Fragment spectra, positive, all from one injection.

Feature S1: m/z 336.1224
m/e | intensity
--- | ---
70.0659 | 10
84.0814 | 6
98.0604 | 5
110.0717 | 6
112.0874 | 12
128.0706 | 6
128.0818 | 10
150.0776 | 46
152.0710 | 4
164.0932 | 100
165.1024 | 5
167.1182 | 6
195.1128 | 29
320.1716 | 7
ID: Small ions: 167.1182 C9H15N2O+, 164.0932 C7H10N5+, 150.0776 C6H8N5+, 128.0818 C5H10N3O+, 128.0706 C6H10NO2+, 112.0874 C5H10N3+, 110.0717 C5H8N3+, 98.0604 C5H8NO+, 84.0814 C5H10N+. Candidate ion formulas, none certain: C15H19ClN5O2+ (score 0.09, explains 85%). RT = 4.1 min

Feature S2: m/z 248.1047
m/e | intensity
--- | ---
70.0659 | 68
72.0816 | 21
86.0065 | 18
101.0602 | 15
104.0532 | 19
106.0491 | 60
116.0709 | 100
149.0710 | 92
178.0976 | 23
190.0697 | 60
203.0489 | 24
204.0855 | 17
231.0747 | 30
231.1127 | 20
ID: Small ions: 116.0709 C5H10NO2+, 101.0602 C5H9O2+. RT = 4.2 min

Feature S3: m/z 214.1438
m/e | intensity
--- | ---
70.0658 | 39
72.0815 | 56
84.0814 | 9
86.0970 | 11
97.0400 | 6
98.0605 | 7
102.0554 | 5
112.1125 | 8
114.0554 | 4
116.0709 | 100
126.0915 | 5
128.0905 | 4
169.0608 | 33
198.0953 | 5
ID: Likely formula C11H19NO3 ([M+H]+, ion C11H20NO3+). Likely class: Carboxylic acids and derivatives. RT = 4.2 min.
Assigned peaks: m/z 126.0915 C7H12NO+; m/z 116.0709 C5H10NO2+; m/z 114.0554 C5H8NO2+; m/z 112.1125 C7H14N+; m/z 102.0554 C4H8NO2+; m/z 98.0605 C5H8NO+; m/z 86.0970 C5H12N+; m/z 84.0814 C5H10N+; m/z 72.0815 C4H10N+; m/z 70.0658 C4H8N+

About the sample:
Species named by the depositors: Streptomyces
Mass spectrometer: Q Exactive
Genotype: wild type
Medium: SY
Extract: methanol
Dataset: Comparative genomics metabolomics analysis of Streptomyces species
